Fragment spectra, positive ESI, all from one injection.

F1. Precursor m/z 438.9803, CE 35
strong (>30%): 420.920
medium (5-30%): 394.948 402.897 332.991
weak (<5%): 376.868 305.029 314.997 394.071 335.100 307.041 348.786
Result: Likely inorganic or metal-containing ion. Confidence 0.80. RT 10.3 min.

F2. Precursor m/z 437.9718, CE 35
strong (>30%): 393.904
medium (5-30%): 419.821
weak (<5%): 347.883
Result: Likely inorganic or metal-containing ion. This scan alone may not settle the call. Confidence 0.78. RT 10.3 min.

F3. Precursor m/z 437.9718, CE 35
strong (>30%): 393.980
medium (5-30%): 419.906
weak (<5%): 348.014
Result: Likely inorganic or metal-containing ion. This scan alone may not settle the call. Confidence 0.78. RT 10.4 min.

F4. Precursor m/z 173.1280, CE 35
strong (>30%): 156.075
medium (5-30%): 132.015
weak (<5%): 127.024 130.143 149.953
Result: Composition C8H17N2O2+; not identified further. This scan alone may not settle the call. Some main peaks are unassigned, so the spectrum may be mixed. RT 11.5 min.

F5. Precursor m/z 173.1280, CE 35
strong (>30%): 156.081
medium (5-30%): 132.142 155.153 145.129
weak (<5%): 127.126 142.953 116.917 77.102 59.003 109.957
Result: Composition C8H17N2O2+; not identified further. This scan alone may not settle the call. Some main peaks are unassigned, so the spectrum may be mixed. RT 11.6 min.

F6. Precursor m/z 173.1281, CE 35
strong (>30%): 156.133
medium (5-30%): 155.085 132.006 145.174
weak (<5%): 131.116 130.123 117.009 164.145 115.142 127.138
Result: Best ion formula, uncertain: C8H17N2O2+. This scan alone may not settle the call. Some main peaks are unassigned, so the spectrum may be mixed. RT 11.6 min.

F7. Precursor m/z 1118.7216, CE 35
strong (>30%): 962.723 588.548 820.388 [C41H54N7O11+]
medium (5-30%): 668.193
Result: Best ion formula, uncertain: C60H96N9O11+. Another ion of the same compound would help confirm this. Confidence 0.82. RT 11.6 min.

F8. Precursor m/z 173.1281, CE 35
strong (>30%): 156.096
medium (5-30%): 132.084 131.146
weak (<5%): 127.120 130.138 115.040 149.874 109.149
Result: Best ion formula, uncertain: C8H17N2O2+. This scan alone may not settle the call. Some main peaks are unassigned, so the spectrum may be mixed. RT 11.6 min.

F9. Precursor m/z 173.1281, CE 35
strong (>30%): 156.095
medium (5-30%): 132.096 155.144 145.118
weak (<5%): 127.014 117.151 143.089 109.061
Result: Best ion formula, uncertain: C8H17N2O2+. This scan alone may not settle the call. Some main peaks are unassigned, so the spectrum may be mixed. RT 11.6 min.

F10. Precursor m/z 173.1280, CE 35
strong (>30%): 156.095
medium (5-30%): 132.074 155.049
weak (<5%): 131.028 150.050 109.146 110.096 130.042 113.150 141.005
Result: Best ion formula, uncertain: C8H17N2O2+. This scan alone may not settle the call. Some main peaks are unassigned, so the spectrum may be mixed. RT 11.7 min.

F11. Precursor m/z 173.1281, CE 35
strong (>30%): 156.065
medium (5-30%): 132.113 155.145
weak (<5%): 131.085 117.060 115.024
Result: Best ion formula, uncertain: C8H17N2O2+. This scan alone may not settle the call. Some main peaks are unassigned, so the spectrum may be mixed. RT 11.7 min.

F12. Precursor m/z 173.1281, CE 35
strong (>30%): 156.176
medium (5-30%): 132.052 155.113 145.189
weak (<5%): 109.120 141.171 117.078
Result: Best ion formula, uncertain: C8H17N2O2+. This scan alone may not settle the call. Some main peaks are unassigned, so the spectrum may be mixed. RT 11.8 min.

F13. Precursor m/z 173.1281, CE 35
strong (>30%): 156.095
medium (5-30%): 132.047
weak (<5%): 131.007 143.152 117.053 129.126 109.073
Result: Best ion formula, uncertain: C8H17N2O2+. This scan alone may not settle the call. Some main peaks are unassigned, so the spectrum may be mixed. RT 11.8 min.

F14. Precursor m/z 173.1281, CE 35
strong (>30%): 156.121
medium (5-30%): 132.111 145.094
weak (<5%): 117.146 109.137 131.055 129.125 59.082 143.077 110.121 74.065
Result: Best ion formula, uncertain: C8H17N2O2+. This scan alone may not settle the call. Some main peaks are unassigned, so the spectrum may be mixed. RT 11.8 min.

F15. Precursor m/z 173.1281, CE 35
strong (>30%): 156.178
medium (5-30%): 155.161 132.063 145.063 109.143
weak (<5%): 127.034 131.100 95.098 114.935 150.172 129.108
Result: Best ion formula, uncertain: C8H17N2O2+. This scan alone may not settle the call. Some main peaks are unassigned, so the spectrum may be mixed. RT 11.9 min.

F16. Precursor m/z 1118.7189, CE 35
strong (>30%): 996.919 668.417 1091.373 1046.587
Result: Best ion formula, uncertain: C60H96N9O11+. Another ion of the same compound would help confirm this. Some main peaks are unassigned, so the spectrum may be mixed. RT 11.9 min.

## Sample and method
Organism listed for the study: Brassica oleracea var. capitata
Instrument: LTQ-FT (Thermo Fisher Scientific)
Run details: cultivar: Satsuki Jouou; organism: Brassica oleracea var. capitata; tissue: leaf
Study: Comparison of leaf metabolites among cabbage varieties
Repository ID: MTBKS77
